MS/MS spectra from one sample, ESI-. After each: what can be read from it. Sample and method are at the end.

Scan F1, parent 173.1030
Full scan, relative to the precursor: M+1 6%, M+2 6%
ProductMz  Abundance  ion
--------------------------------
131.081    100        C5H11N2O2- (loss of CH2N2)
173.103    9          C6H13N4O2- precursor
Tentatively Arginine, NC(N)=NCCCC(N)C(=O)O (C6H14N4O2, [M-H]-). Likely class: Carboxylic acids and derivatives. Eluted at 9.7 min. Energy setting: 30.
Ranked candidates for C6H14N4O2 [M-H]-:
Arginine, NC(N)=NCCCC(N)C(=O)O 64%
not listed 36%

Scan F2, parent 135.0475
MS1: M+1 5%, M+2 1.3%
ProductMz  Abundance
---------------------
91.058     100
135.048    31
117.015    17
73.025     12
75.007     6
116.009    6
Mass differences fit CO2 to 91.058. Formula candidates: C5H11O2S- 0.10. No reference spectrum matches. Eluted at 9.4 min. Energy setting: 30.

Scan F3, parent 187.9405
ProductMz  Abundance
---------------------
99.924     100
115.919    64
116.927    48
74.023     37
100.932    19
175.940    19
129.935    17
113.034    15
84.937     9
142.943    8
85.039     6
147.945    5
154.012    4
Reads as inorganic or metal-containing ion. Eluted at 9.3 min. Energy setting: 30.

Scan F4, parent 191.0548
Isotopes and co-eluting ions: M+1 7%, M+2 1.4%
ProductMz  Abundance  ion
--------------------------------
191.055    100        C7H11O6- precursor
85.028     9          C4H5O2- (loss of C3H6O4)
102.947    3
127.038    3          C6H7O3- (loss of CH2O2 + H2O)
111.007    3          C5H3O3- (loss of C2H8O3)
87.007     2          C3H3O3- (loss of C4H8O3)
93.033     2          C6H5O- (loss of CH6O5)
173.044    2          C7H9O5- (loss of H2O)
75.007     1          C2H3O3- (loss of C5H8O3)
59.012     1          C2H3O2- acetate or sugar cross-ring ion
71.012     1          C3H3O2- (loss of C4H8O4)
111.044    1          C6H7O2- (loss of CH4O4)
[M-H]- of C7H12O6, probably Quinic acid, O=C(O)C1(O)CC(O)C(O)C(O)C1. Likely class: Organooxygen compounds. Eluted at 9.3 min. Energy setting: 30.
Ranked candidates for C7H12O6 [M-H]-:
Quinic acid, O=C(O)C1(O)CC(O)C(O)C(O)C1 86%
not listed 14%

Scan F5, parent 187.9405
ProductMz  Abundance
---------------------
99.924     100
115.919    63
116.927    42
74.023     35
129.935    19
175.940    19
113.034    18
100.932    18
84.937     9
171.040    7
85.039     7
Reads as inorganic or metal-containing ion. Eluted at 9.3 min. Energy setting: 30.

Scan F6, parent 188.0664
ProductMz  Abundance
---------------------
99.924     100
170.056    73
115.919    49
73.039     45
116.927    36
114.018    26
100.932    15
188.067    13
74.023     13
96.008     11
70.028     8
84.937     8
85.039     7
Composition C6H10N3O4-; not identified further. May be an in-source fragment. Some main peaks are unassigned, so the spectrum may be mixed. The spectrum may be mixed. Eluted at 9.6 min. Energy setting: 30.

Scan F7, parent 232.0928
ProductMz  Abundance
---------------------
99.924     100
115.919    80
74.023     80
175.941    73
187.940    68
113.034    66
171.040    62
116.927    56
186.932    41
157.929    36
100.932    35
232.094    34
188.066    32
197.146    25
Ion C8H14N3O5-, likely [M-H]- of C8H15N3O5; structure open. Some main peaks are unassigned, so the spectrum may be mixed. The spectrum may be mixed. Eluted at 9.3 min. Energy setting: 30.

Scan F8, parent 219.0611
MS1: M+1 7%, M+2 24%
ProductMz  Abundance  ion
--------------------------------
145.061    100        C5H9N2O3- (loss of C2H2O3)
173.044    98
103.050    91         C3H7N2O2- (loss of C4H4O4)
104.034    67         C3H6NO3- (loss of C4H5NO3)
219.060    67         C7H11N2O6- precursor
191.054    53
115.003    48         C4H3O4- (loss of C3H8N2O2)
88.039     27         C3H6NO2- (loss of C4H5NO4)
71.012     24         C3H3O2- (loss of C4H8N2O4)
93.033     20         C6H5O- (loss of CH6N2O5)
73.039     17         C2H5N2O- (loss of C5H6O5)
96.873     14
98.026     13
175.070    13         C6H11N2O4- (loss of CO2)
[M-H]- of C7H12N2O6; a weak lead is H-ser-asp-oh, NC(CO)C(=O)NC(CC(=O)O)C(=O)O or something close to it. Likely class: Carboxylic acids and derivatives. Eluted at 9.5 min. Energy setting: 30.
Ranked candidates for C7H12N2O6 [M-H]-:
H-ser-asp-oh, NC(CO)C(=O)NC(CC(=O)O)C(=O)O 58%
not listed 42%

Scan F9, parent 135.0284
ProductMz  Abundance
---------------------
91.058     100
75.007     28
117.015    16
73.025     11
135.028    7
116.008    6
By mass alone: 75.007 C2H3O3-. Formula: undetermined. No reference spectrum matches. The spectrum may be mixed. Eluted at 9.6 min. Energy setting: 30.

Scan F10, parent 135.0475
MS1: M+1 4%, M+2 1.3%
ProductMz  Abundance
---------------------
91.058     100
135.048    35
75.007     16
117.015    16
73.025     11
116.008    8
Mass differences fit CO2 to 91.058. Formula: undetermined. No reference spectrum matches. Eluted at 9.5 min. Energy setting: 30.

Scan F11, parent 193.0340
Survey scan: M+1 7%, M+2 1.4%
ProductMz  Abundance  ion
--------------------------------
113.023    100        C5H5O3- (loss of CH4O4)
72.992     95         C2HO3- (loss of C4H8O4)
59.012     89         C2H3O2- (loss of C4H6O5)
85.028     62         C4H5O2- (loss of C2H4O5)
71.012     47         C3H3O2- (loss of C3H6O5)
73.028     31         C3H5O2- (loss of C3H4O5)
101.023    26         C4H5O3- (loss of C2H4O4)
103.002    20         C3H3O4- (loss of C3H6O3)
89.023     19         C3H5O3- (loss of C3H4O4)
193.035    15         C6H9O7- precursor
95.012     14         C5H3O2- (loss of CH6O5)
131.033    12         C5H7O4- (loss of CH2O3)
133.013    10         C4H5O5- (loss of C2H4O2)
57.033     5          C3H5O- (loss of C3H4O6)
[M-H]- of C6H10O7; a weak lead is 2,3,4,5-tetrahydroxy-6-oxohexanoic acid, O=CC(O)C(O)C(O)C(O)C(=O)O or something close to it. Likely class: Organooxygen compounds. Eluted at 9.4 min. Energy setting: 30.
Ranked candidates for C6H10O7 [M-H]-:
2,3,4,5-tetrahydroxy-6-oxohexanoic acid, O=CC(O)C(O)C(O)C(O)C(=O)O 63%
Glucuronic acid, O=C(O)C1OC(O)C(O)C(O)C1O 15%
2,3,4-trihydroxy-3-(hydroxymethyl)-5-oxopentanoic acid, O=CC(O)C(O)(CO)C(O)C(=O)O 4%
not listed 18%

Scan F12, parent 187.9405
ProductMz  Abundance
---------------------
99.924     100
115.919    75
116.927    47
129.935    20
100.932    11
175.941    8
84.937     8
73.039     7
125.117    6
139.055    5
Reads as inorganic or metal-containing ion. Eluted at 9.4 min. Energy setting: 30.

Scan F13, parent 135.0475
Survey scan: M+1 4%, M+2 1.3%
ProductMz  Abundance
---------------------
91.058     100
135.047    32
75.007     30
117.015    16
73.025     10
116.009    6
Mass differences fit CO2 to 91.058. Formula: undetermined. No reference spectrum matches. Eluted at 9.6 min. Energy setting: 30.

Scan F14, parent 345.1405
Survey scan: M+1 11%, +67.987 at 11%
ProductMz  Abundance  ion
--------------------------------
131.045    100        C4H7N2O3-
327.129    91         C13H19N4O6- (loss of H2O)
310.105    83
345.140    78         C13H21N4O7- precursor
195.076    77         C9H11N2O3- (loss of C4H10N2O4)
212.103    74         C9H14N3O3- (loss of C4H7NO4)
114.018    54         C4H4NO3-
230.114    49
113.034    18         C4H5N2O2-
194.092    17         C9H12N3O2- (loss of C4H9NO5)
152.070    13         C8H10NO2- (loss of C5H11N3O5)
151.086    12         C8H11N2O- (loss of C5H10N2O6)
96.008     12         C4H2NO2-
216.097    12         C8H14N3O4- (loss of C5H7NO3)
[M-H]- of C13H22N4O7; a weak lead is Asp-Val-Asn, CC(C)C(NC(=O)C(N)CC(=O)O)C(=O)NC(CC(N)=O)C(=O)O or something close to it. Eluted at 9.3 min. Energy setting: 30.
Ranked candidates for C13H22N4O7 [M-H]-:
Asp-Val-Asn, CC(C)C(NC(=O)C(N)CC(=O)O)C(=O)NC(CC(N)=O)C(=O)O 42%
not listed 58%

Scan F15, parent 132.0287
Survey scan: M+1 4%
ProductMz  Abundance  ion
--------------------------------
88.039     100        C3H6NO2- (loss of CO2)
132.029    22         C4H6NO4- precursor
115.002    17         C4H3O4- (loss of NH3)
111.962    14
Ion C4H6NO4-, likely [M-H]- of C4H7NO4; structure open. A better scan would help confirm this. Eluted at 9.5 min. Energy setting: 30.
Ranked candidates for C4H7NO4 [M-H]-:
Aspartic acid, NC(CC(=O)O)C(=O)O 38%
not listed 62%

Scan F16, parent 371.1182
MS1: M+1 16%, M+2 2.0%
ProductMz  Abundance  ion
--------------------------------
179.055    100        C6H11O6- (loss of C7H12O6)
191.054    79         C7H11O6- (loss of C6H12O6)
220.998    10
57.942     10
246.834    9
152.951    9
Best ion formula, uncertain: C13H23O12-. A better scan would help confirm this. Eluted at 9.5 min. Energy setting: 30.

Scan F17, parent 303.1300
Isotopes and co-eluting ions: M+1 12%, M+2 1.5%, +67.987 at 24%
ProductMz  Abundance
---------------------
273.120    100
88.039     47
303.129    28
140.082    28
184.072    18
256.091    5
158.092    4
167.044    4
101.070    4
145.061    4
Composition C11H19N4O6-; not identified further. A better scan would help confirm this. Eluted at 9.3 min. Energy setting: 30.

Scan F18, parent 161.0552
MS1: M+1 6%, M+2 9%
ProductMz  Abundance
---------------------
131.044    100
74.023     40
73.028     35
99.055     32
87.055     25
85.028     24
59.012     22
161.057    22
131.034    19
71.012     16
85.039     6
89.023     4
Mass differences fit CH2O to 131.044, C2H2O3 to 87.055. By mass alone: 87.055 C3H7N2O-, 85.039 C3H5N2O-, 74.023 C2H4NO2-, 73.028 C3H5O2-, 71.012 C3H3O2-, 59.012 C2H3O2-. Commonly read as 74.023 (glycinate), though other structures fit. Formula: undetermined. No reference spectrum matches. Eluted at 9.4 min. Energy setting: 30.

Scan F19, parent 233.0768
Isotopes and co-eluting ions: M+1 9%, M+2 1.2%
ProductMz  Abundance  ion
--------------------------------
185.056    100        C7H9N2O4- (loss of CH4O2)
173.044    81         C7H9O5- (loss of CH4N2O)
104.034    80         C3H6NO3- (loss of C5H7NO3)
141.065    60         C6H9N2O2- (loss of C2H4O4)
233.074    46         C8H13N2O6- precursor
127.086    43         C6H11N2O- (loss of C2H2O5)
171.076    37         C7H11N2O3- (loss of CH2O3)
74.023     32         C2H4NO2- (loss of C6H9NO4)
146.044    31         C5H8NO4- (loss of C3H5NO2)
59.012     31         C2H3O2- (loss of C6H10N2O4)
93.033     27         C6H5O- (loss of C2H8N2O5)
128.034    23         C5H6NO3- (loss of C3H7NO3)
215.066    19         C8H11N2O5- (loss of H2O)
188.941    11
[M-H]- of C8H14N2O6; a weak lead is H-glu-ser-oh, NC(CCC(=O)O)C(=O)NC(CO)C(=O)O or something close to it. Likely class: Carboxylic acids and derivatives. Eluted at 9.5 min. Energy setting: 30.
Ranked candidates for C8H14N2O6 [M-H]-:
H-glu-ser-oh, NC(CCC(=O)O)C(=O)NC(CO)C(=O)O 54%
NC(CCC(=O)NC(CO)C(=O)O)C(=O)O 12%
not listed 34%

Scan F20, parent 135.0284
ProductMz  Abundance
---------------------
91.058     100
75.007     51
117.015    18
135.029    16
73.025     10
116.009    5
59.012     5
Best ion formula, uncertain: C4H7O5-. A better scan would help confirm this. The spectrum may be mixed. Eluted at 9.7 min. Energy setting: 30.

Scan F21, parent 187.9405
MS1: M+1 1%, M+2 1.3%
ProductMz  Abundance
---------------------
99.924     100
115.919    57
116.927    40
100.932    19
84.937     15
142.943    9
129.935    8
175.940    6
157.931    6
Reads as inorganic or metal-containing ion. Eluted at 9.5 min. Energy setting: 30.

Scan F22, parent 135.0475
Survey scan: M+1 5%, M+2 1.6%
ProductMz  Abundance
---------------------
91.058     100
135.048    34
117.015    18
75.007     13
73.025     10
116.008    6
Mass differences fit CO2 to 91.058. Formula candidates: C5H11O2S- 0.10. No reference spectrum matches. Eluted at 9.5 min. Energy setting: 30.

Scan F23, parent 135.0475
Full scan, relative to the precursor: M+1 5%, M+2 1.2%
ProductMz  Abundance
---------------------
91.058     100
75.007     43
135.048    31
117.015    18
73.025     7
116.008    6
Mass differences fit CO2 to 91.058. Formula: undetermined. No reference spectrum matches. Eluted at 9.6 min. Energy setting: 30.

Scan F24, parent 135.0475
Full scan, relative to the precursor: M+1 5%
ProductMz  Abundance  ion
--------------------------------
91.058     100        C4H11S- (loss of CO2)
135.047    37         C5H11O2S- precursor
75.007     18
132.132    10
Best ion formula, uncertain: C5H11O2S-. Eluted at 9.3 min. Energy setting: 30.
Ranked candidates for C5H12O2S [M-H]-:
OCCCSCCO 30%
not listed 70%

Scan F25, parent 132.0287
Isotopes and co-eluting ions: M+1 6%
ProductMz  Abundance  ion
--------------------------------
88.039     100        C3H6NO2- (loss of CO2)
132.029    23         C4H6NO4- precursor
73.970     16
115.002    16         C4H3O4- (loss of NH3)
110.040    15
Ion C4H6NO4-, likely [M-H]- of C4H7NO4; structure open. A better scan would help confirm this. Eluted at 9.6 min. Energy setting: 30.

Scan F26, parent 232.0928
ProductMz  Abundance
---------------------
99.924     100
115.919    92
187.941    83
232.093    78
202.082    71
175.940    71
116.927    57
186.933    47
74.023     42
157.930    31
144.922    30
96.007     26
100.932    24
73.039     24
Ion C8H14N3O5-, likely [M-H]- of C8H15N3O5; structure open. Some main peaks are unassigned, so the spectrum may be mixed. The spectrum may be mixed. Eluted at 9.5 min. Energy setting: 30.

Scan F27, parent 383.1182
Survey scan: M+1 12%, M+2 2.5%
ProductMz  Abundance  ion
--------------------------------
191.055    100        C7H11O6- (loss of C7H12O6)
Best ion formula, uncertain: C14H23O12-. A better scan would help confirm this. Eluted at 9.5 min. Energy setting: 30.

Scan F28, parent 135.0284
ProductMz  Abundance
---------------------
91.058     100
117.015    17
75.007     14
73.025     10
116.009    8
Best ion formula, uncertain: C4H7O5-. A better scan would help confirm this. Some main peaks are unassigned, so the spectrum may be mixed. The spectrum may be mixed. Eluted at 9.5 min. Energy setting: 30.

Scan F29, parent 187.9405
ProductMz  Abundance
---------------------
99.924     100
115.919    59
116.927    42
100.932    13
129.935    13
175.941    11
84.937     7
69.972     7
Reads as inorganic or metal-containing ion. Eluted at 9.5 min. Energy setting: 30.

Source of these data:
Organism: Homo sapiens
Instrument: Thermo Q Exactive Plus Orbitrap
Preparation in this study: 20 uL jejunum supernatant, biphasic liquid-liquid extraction; HILIC and CSH LC-MS/MS in positive and negative modes on Q Exactive Plus; MS-DIAL processing.
Method: HILIC, negative mode
Material: jejunum lumen supernatant
Time: time point 16
Run details: factor: Time point 16
Study: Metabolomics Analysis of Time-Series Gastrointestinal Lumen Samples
